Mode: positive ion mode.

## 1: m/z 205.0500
188.0735 (13), 170.0896 (13), 170.0637 (17), 169.0860 (55), 165.0744 (26), 164.0707 (545), 160.0475 (136), 159.0442 (999, C10H7O2+ (CH2O2 lost)), 151.1120 (20), 133.1015 (39), 131.0495 (141, C9H7O+ (C2H2O3 lost)), 129.1026 (15), 123.0808 (23), 116.0529 (16), 109.1013 (15), 109.0650 (61), 103.0543 (15), 101.0599 (19), 99.0442 (16), 95.0492 (25), 90.9768 (18), 84.0809 (23)
Result: C11H9O4+; most likely C11H8O4 as [M+H]+. No structure assigned. Retention 2.4 min.
Chance of each structure for C11H8O4 [M+H]+: 2-(2-oxochromen-8-yl)acetic acid, O=C(O)Cc1cccc2ccc(=O)oc12, p=0.50; not listed, p=0.50

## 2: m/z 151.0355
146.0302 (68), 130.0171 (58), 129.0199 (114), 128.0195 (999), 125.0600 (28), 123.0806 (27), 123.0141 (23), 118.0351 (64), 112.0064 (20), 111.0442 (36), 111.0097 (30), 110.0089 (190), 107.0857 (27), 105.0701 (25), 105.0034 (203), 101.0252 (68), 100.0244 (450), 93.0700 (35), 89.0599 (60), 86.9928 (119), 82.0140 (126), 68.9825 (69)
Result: Reads as magnesium adduct ion (MgC5H7N2O2+). Retention 2.5 min.

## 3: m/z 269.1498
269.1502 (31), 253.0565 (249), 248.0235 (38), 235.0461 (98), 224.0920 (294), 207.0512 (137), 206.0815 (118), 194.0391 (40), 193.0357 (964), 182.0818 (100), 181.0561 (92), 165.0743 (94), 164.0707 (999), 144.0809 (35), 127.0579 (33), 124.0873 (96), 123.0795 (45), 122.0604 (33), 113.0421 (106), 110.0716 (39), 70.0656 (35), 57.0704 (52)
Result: Composition C13H21N2O4+; not identified further. A better scan would help confirm this. Some main peaks are unassigned, so the spectrum may be mixed. Retention 2.4 min.

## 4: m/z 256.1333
256.1332 (999, precursor), 228.1231 (46), 223.0458 (184), 214.0478 (60), 210.1240 (92), 210.1134 (34), 193.0529 (33), 184.0529 (320, C12H8O2+•), 182.1179 (35), 164.1074 (58, C10H14NO+ (C6H4O lost)), 157.0843 (81), 156.0809 (731, C11H10N+), 147.0476 (59), 130.1230 (31), 101.0598 (228, C5H9O2+), 83.0493 (77, C5H7O+), 81.0701 (34, C6H9+), 81.0007 (34), 70.0654 (61, C4H8N+), 67.0546 (104, C5H7+), 57.0704 (35, C4H9+), 55.0547 (164, C4H7+)
Result: C16H18NO2+; most likely C16H17NO2 as [M+H]+. No structure assigned. Retention 2.4 min.

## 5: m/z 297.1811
297.1810 (999, precursor), 279.1703 (17), 197.1290 (22, C10H17N2O2+), 181.1057 (66), 180.1022 (454, C10H14NO2+), 179.1183 (11), 167.0929 (22), 150.0916 (13), 124.0871 (11), 123.0793 (73), 122.0715 (27), 120.0808 (15), 104.0529 (11), 101.0598 (32, C5H9O2+), 86.0965 (15), 84.0810 (12), 80.0497 (57, C5H6N+), 74.0967 (13), 72.0811 (11), 70.0655 (12), 56.0500 (10), 55.0547 (18)
Result: Ion formula probably C15H25N2O4+. A better scan would help confirm this. Retention 2.4 min.

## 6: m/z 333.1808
333.1809 (999, precursor), 317.1479 (12), 305.0403 (18), 291.9899 (23), 263.9955 (15), 235.1080 (15, C12H15N2O3+ (C6H10O lost)), 234.1319 (18), 233.1285 (154, C13H17N2O2+), 174.1322 (12), 173.1288 (55, C8H17N2O2+), 142.9483 (35), 133.0763 (35, C8H9N2+), 132.1025 (14, C6H14NO2+), 130.0865 (20, C6H12NO2+), 123.0443 (18, C7H7O2+), 120.0810 (18, C8H10N+), 101.0598 (32, C5H9O2+), 86.0966 (75, C5H12N+), 84.0809 (32, C5H10N+), 72.0811 (19, C4H10N+), 70.0654 (25, C4H8N+), 55.0547 (27, C4H7+)
Result: C18H25N2O4+; most likely C18H24N2O4 as [M+H]+. No structure assigned. A better scan would help confirm this. Retention 2.4 min.

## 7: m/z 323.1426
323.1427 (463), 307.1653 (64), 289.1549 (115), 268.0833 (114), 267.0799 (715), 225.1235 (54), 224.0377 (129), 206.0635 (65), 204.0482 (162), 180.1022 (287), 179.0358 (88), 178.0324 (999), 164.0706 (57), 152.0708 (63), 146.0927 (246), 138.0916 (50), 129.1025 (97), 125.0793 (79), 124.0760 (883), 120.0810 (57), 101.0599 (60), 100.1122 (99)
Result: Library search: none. Candidate ion formulas, none certain: C16H23N2O3S+ (score 0.56, explains 80%). The first would be C16H22N2O3S as [M+H]+. Assuming C16H23N2O3S+: assigned ions: 289.1549 C16H21N2O3+, 267.0799 C12H15N2O3S+, 225.1235 C11H17N2O3+, 224.0377 C10H10NO3S+, 206.0635 C11H12NOS+, 204.0482 C11H10NOS+, 180.1022 C10H14NO2+, 178.0324 C9H8NOS+, 164.0706 C9H10NO2+, 152.0708 C8H10NO2+, 138.0916 C8H12NO+, 129.1025 C6H13N2O+, 124.0760 C7H10NO+, 120.0810 C8H10N+, 101.0599 C5H9O2+, 100.1122 C6H14N+. Mass differences fit H2S to 289.1549, C4H8 to 267.0799. Retention 2.4 min.

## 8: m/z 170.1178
170.1177 (620, precursor), 148.9771 (153), 142.1468 (857), 140.1074 (380, C8H14NO+ (CH2O lost)), 138.0918 (999, C8H12NO+ (CH4O lost)), 125.0964 (314, C8H13O+ (CH3NO lost)), 113.1075 (210), 111.0806 (350, C7H11O+ (C2H5NO lost)), 110.0966 (529, C7H12N+ (C2H4O2 lost)), 110.0602 (464, C6H8NO+ (C3H8O lost)), 107.0857 (225, C8H11+ (CH5NO2 lost)), 100.1121 (963, C6H14N+ (C3H2O2 lost)), 97.0649 (137, C6H9O+ (C3H7NO lost)), 95.0856 (384, C7H11+ (C2H5NO2 lost)), 93.0700 (214, C7H9+ (C2H7NO2 lost)), 89.0710 (134), 85.0649 (194, C5H9O+ (C4H7NO lost)), 83.0857 (276, C6H11+ (C3H5NO2 lost)), 72.0811 (142, C4H10N+ (C5H6O2 lost)), 69.0702 (172, C5H9+), 67.0546 (143, C5H7+), 55.0547 (208, C4H7+)
Result: C9H16NO2+; most likely C9H15NO2 as [M+H]+. No structure assigned. Retention 2.5 min.

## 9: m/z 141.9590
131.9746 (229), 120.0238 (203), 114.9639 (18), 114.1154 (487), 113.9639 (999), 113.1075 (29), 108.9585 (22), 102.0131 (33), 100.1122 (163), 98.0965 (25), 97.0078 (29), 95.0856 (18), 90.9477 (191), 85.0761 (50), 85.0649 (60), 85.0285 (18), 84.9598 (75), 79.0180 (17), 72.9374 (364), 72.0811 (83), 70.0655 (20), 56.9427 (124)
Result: Likely inorganic or metal-containing ion. Retention 2.4 min.

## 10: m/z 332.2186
233.1286 (42, C13H17N2O2+ (C2H13NO3 lost)), 216.1230 (24), 202.1274 (28), 201.1239 (208, C9H17N2O3+), 174.1321 (93), 173.1288 (999, C8H17N2O2+), 132.1023 (40, C6H14NO2+), 128.1072 (70, C7H14NO+), 123.0443 (12), 105.0660 (23), 101.0598 (13), 87.0999 (14), 87.0554 (59, C3H7N2O+), 86.0965 (256, C5H12N+), 84.0810 (14), 70.0655 (14), 60.0448 (54, C2H6NO+)
Result: Tentatively Ser-Ile-Leu, CCC(C)C(NC(=O)C(N)CO)C(=O)NC(CC(C)C)C(=O)O or a related isomer (C15H29N3O5, [M+H]+). Class: Carboxylic acids and derivatives. Retention 2.5 min.
Chance of each structure for C15H29N3O5 [M+H]+: Ser-Ile-Ile, CCC(C)C(NC(=O)C(NC(=O)C(N)CO)C(C)CC)C(=O)O, p=0.16; Ser-Ile-Leu, CCC(C)C(NC(=O)C(N)CO)C(=O)NC(CC(C)C)C(=O)O, p=0.10; Ser-Leu-Leu, CC(C)CC(NC(=O)C(CC(C)C)NC(=O)C(N)CO)C(=O)O, p=0.04; Ser-Leu-Ile, CCC(C)C(NC(=O)C(CC(C)C)NC(=O)C(N)CO)C(=O)O, p=0.04; not listed, p=0.66

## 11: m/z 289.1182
289.1181 (248, precursor), 273.1231 (192), 272.0918 (351, C15H14NO4+ (NH3 lost)), 245.0956 (595), 227.0849 (999), 226.0865 (96, C14H12NO2+ (CH5NO2 lost)), 217.1055 (173), 216.1020 (793, C13H14NO2+ (C2H3NO2 lost)), 210.0916 (113, C14H12NO+ (CH5NO3 lost)), 188.0711 (143, C11H10NO2+), 180.0811 (162, C13H10N+), 176.0919 (70), 170.0966 (649, C12H12N+), 144.1023 (97), 130.0654 (82, C9H8N+), 129.1024 (80), 101.0600 (99, C5H9O2+), 90.9767 (144), 86.0966 (202, C5H12N+), 84.0809 (83, C5H10N+), 72.0812 (89, C4H10N+), 70.0654 (181, C4H8N+)
Result: C15H17N2O4+; most likely C15H16N2O4 as [M+H]+. No structure assigned. Class: Harmala alkaloids. Retention 2.4 min.
Chance of each structure for C15H16N2O4 [M+H]+: O=C(O)CCC1NC(C(=O)O)Cc2c1[nH]c1ccccc21, p=0.50; O=C(O)CCC1(C(=O)O)NCCc2c1[nH]c1ccccc21, p=0.05; not listed, p=0.45

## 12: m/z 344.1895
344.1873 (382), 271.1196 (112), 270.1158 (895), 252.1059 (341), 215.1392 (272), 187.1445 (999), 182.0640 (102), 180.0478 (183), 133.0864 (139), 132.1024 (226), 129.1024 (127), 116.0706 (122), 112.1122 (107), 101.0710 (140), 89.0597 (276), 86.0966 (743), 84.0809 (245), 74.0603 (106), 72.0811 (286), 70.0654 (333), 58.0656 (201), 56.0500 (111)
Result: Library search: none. Formula: undetermined. Low-mass fragments fit 133.0864 C6H13O3+, 132.1024 C6H14NO2+, 129.1024 C6H13N2O+, 116.0706 C5H10NO2+, 112.1122 C7H14N+, 101.0710 C4H9N2O+, 89.0597 C4H9O2+, 86.0966 C5H12N+, 84.0809 C5H10N+, 74.0603 C3H8NO+, 72.0811 C4H10N+, 70.0654 C4H8N+, 58.0656 C3H8N+, 56.0500 C3H6N+. Commonly read as 89.0597 (polyethylene glycol unit), 86.0966 (leucine or isoleucine immonium), 84.0809 (lysine or pipecolate immonium), though other structures fit. Retention 2.4 min.

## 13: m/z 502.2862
217.1075 (38), 213.1126 (158, C11H17O4+), 199.0974 (52, C10H15O4+), 173.0811 (349, C8H13O4+), 155.0705 (252, C8H11O3+), 142.0581 (93), 141.0550 (999, C7H9O3+), 129.0549 (45, C6H9O3+), 127.0759 (55, C7H11O2+), 125.0600 (179, C7H9O2+), 113.0597 (84, C6H9O2+), 111.0443 (137, C6H7O2+), 109.0287 (124, C6H5O2+), 101.0598 (95, C5H9O2+), 99.0442 (177, C5H7O2+), 97.0285 (186, C5H5O2+), 87.0443 (68, C4H7O2+), 86.0965 (96), 81.0337 (86, C5H5O+), 73.0652 (70, C4H9O+), 71.0496 (57, C4H7O+), 70.0656 (64)
Result: C21H44NO12+; most likely C21H40O12 as [M+NH4]+. No structure assigned. Retention 2.5 min.

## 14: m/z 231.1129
231.1130 (159, precursor), 214.0871 (284, C13H12NO2+ (NH3 lost)), 208.9553 (125), 192.0660 (105), 188.0712 (211, C11H10NO2+ (C2H5N lost)), 174.0765 (113), 168.0809 (174, C12H10N+ (CH5NO2 lost)), 159.0998 (113), 158.0965 (999, C11H12N+ (C2H3NO2 lost)), 157.0498 (400), 154.0651 (111, C11H8N+ (C2H7NO2 lost)), 141.0550 (124), 130.0655 (149, C9H8N+), 129.0549 (213), 123.0808 (119, C8H11O+), 101.0235 (105), 100.0757 (108, C5H10NO+), 86.0965 (362), 84.0809 (105, C5H10N+), 84.0446 (106, C4H6NO+), 72.0811 (124, C4H10N+), 55.0547 (116, C4H7+)
Result: C13H15N2O2+; most likely C13H14N2O2 as [M+H]+. No structure assigned. Retention 2.4 min.
Chance of each structure for C13H14N2O2 [M+H]+: Tetrahydroharman-3-carboxylic acid, CC1NC(C(=O)O)Cc2c1[nH]c1ccccc21, p=0.43; not listed, p=0.57

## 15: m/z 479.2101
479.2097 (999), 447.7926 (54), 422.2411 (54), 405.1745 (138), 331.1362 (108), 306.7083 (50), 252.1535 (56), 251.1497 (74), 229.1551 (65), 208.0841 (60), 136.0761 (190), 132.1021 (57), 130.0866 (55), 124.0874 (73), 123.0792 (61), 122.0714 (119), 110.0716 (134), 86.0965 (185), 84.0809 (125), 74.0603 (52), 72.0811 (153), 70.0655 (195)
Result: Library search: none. Formula: undetermined. Low-mass fragments fit 136.0761 C8H10NO+, 132.1021 C6H14NO2+, 130.0866 C6H12NO2+, 124.0874 C6H10N3+, 122.0714 C6H8N3+, 110.0716 C5H8N3+, 86.0965 C5H12N+, 84.0809 C5H10N+, 74.0603 C3H8NO+, 72.0811 C4H10N+, 70.0655 C4H8N+. Commonly read as 136.0761 (tyrosine immonium), 110.0716 (histidine immonium), 86.0965 (leucine or isoleucine immonium), though other structures fit. Retention 2.4 min.

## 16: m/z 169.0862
169.0861 (214, precursor), 151.0755 (94, C9H11O2+ (H2O lost)), 146.0302 (150), 142.1466 (65), 140.1312 (71), 128.0194 (149), 127.0758 (116, C7H11O2+ (C2H2O lost)), 125.1076 (352), 125.0963 (68, C8H13O+ (CO2 lost)), 124.1123 (189), 123.0807 (410, C8H11O+ (CH2O2 lost)), 118.0350 (58), 111.0806 (92, C7H11O+ (C2H2O2 lost)), 111.0442 (320, C6H7O2+ (C3H6O lost)), 110.0683 (86), 109.0650 (999, C7H9O+ (C2H4O2 lost)), 107.0857 (142, C8H11+ (CH2O3 lost)), 100.1121 (148), 95.0856 (73, C7H11+ (C2H2O3 lost)), 93.0699 (70, C7H9+ (C2H4O3 lost)), 84.9598 (78), 81.0701 (439, C6H9+ (C3H4O3 lost))
Result: C9H13O3+; most likely C9H12O3 as [M+H]+. No structure assigned. Retention 2.4 min.
Chance of each structure for C9H12O3 [M+H]+: 3-methyl-2-(3-oxobutyl)-2H-furan-5-one, CC(=O)CCC1OC(=O)C=C1C, p=0.13; 3,5-dimethyl-5-(2-oxopropyl)furan-2-one, CC(=O)CC1(C)C=C(C)C(=O)O1, p=0.05; CC(=O)CCC1=C(C)COC1=O (in silico), p=0.04; not listed, p=0.78

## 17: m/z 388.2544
372.2319 (49), 371.2280 (162, C16H35O9+ (NH3 lost)), 221.1387 (23), 177.1125 (127, C8H17O4+ (*CCOCCOCCOCCO)), 167.0816 (20), 147.1130 (31), 134.0897 (38), 133.0863 (580, C6H13O3+ (*CCOCCOCCO)), 132.1022 (34), 130.0866 (28), 129.1026 (20), 120.0812 (25), 116.0707 (22), 90.0631 (32), 89.0598 (999, C4H9O2+ (*CCOCCO)), 87.0442 (33), 86.0966 (89), 84.0809 (73), 78.8945 (21), 74.0603 (20), 72.0811 (42), 70.0654 (66)
Result: Likely Octaethylene glycol, OCCOCCOCCOCCOCCOCCOCCOCCO (C16H34O9, [M+NH4]+). Class: Organooxygen compounds. Retention 2.4 min.
Chance of each structure for C16H34O9 [M+NH4]+: Octaethylene glycol, OCCOCCOCCOCCOCCOCCOCCOCCO, p=0.89; not listed, p=0.11

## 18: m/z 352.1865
239.1368 (44), 236.0921 (28), 193.0979 (29), 188.1125 (23), 187.1082 (212, C8H15N2O3+), 182.0818 (58, C9H12NO3+), 170.0813 (37), 166.0867 (102, C9H12NO2+), 160.1161 (83), 159.1129 (999, C7H15N2O2+), 154.0842 (21), 152.0709 (30), 150.0549 (22), 136.0762 (93, C8H10NO+), 120.0810 (149, C8H10N+), 114.0916 (83, C6H12NO+), 87.0554 (90, C3H7N2O+), 86.0966 (43, C5H12N+), 84.0809 (50, C5H10N+), 72.0811 (180, C4H10N+), 70.0654 (56, C4H8N+), 60.0448 (34)
Result: Tentatively Val-Ser-Phe, CC(C)C(N)C(=O)NC(CO)C(=O)NC(Cc1ccccc1)C(=O)O or a related isomer (C17H25N3O5, [M+H]+). Class: Polypeptides. Retention 2.4 min.
Chance of each structure for C17H25N3O5 [M+H]+: Val-Ser-Phe, CC(C)C(N)C(=O)NC(CO)C(=O)NC(Cc1ccccc1)C(=O)O, p=0.67; Ser-Val-Phe, CC(C)C(NC(=O)C(N)CO)C(=O)NC(Cc1ccccc1)C(=O)O, p=0.04; not listed, p=0.29

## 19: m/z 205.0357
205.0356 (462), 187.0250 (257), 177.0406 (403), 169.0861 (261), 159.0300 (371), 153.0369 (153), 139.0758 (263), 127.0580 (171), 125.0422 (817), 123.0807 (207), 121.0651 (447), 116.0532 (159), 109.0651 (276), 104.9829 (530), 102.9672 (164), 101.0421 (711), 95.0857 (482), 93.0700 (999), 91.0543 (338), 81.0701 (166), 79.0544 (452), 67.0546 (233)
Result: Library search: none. Candidate ion formulas, none certain: C8H13O2S2+ (score 0.57, explains 92%). Assuming C8H13O2S2+: fragment formulas: 187.0250 C8H11OS2+, 177.0406 C7H13OS2+, 159.0300 C7H11S2+, 153.0369 C8H9OS+, 139.0758 C8H11O2+, 127.0580 C7H11S+, 125.0422 C7H9S+, 123.0807 C8H11O+, 121.0651 C8H9O+, 109.0651 C7H9O+, 104.9829 C3H5S2+, 102.9672 C3H3S2+, 101.0421 C5H9S+, 95.0857 C7H11+, 93.0700 C7H9+, 91.0543 C7H7+, 81.0701 C6H9+, 79.0544 C6H7+, 67.0546 C5H7+. Mass differences fit H2O to 187.0250, CO to 177.0406, CH2O2 to 159.0300. Retention 2.5 min.

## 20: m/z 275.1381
275.1391 (289, precursor), 266.0335 (127), 257.1287 (297, C15H17N2O2+ (H2O lost)), 248.0231 (172), 235.0718 (190), 234.0874 (538), 229.1339 (162, C14H17N2O+ (CH2O2 lost)), 217.0608 (478, C11H9N2O3+ (C4H10 lost)), 202.0867 (566, C12H12NO2+ (C3H7NO lost)), 184.0761 (248, C12H10NO+ (C3H9NO2 lost)), 181.0865 (106, C10H13O3+ (C5H6N2 lost)), 159.0917 (560, C10H11N2+), 146.0927 (999), 140.0710 (553, C7H10NO2+), 130.0867 (401, C6H12NO2+), 130.0655 (310, C9H8N+), 112.0758 (606, C6H10NO+), 101.0598 (100, C5H9O2+), 100.0757 (105, C5H10NO+), 86.0966 (156, C5H12N+), 84.0809 (279, C5H10N+), 82.0653 (108, C5H8N+)
Result: C15H19N2O3+; most likely C15H18N2O3 as [M+H]+. No structure assigned. A better scan would help confirm this. Retention 2.5 min.

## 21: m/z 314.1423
314.1421 (151, precursor), 296.1314 (28), 259.0831 (11), 258.0796 (54, C11H16NO4S+ (C4H8 lost)), 242.0643 (28), 241.0725 (126), 240.0690 (999, C11H14NO3S+ (C4H10O lost)), 222.0584 (41), 195.0672 (15), 194.0639 (118, C10H12NOS+), 181.0560 (61), 177.0373 (10), 160.0759 (12), 153.0370 (14), 148.0760 (25), 86.0964 (17), 84.0809 (12), 70.0655 (24), 57.0704 (26)
Result: C15H24NO4S+; most likely C15H23NO4S as [M+H]+. No structure assigned. Retention 2.4 min.

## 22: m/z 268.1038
234.0334 (64), 233.1175 (65), 233.0303 (658), 223.0459 (361, C8H7N4O4+ (C2H7N lost)), 206.0385 (96), 205.0355 (694, C8H5N4O3+ (C2H9NO lost)), 196.0796 (79), 193.0360 (159, C7H5N4O3+ (C3H9NO lost)), 181.0560 (75), 180.1023 (87), 144.0811 (999), 137.0601 (62), 130.0866 (76, C6H12NO2+), 125.0423 (279), 122.0714 (82, C6H8N3+), 121.0649 (98), 120.0811 (103, C8H10N+), 110.0715 (69, C5H8N3+), 109.0652 (63, C7H9O+), 93.0700 (105, C7H9+), 84.0809 (78, C5H10N+), 79.0545 (61, C6H7+)
Result: Ion formula probably C10H14N5O4+. Retention 2.5 min.

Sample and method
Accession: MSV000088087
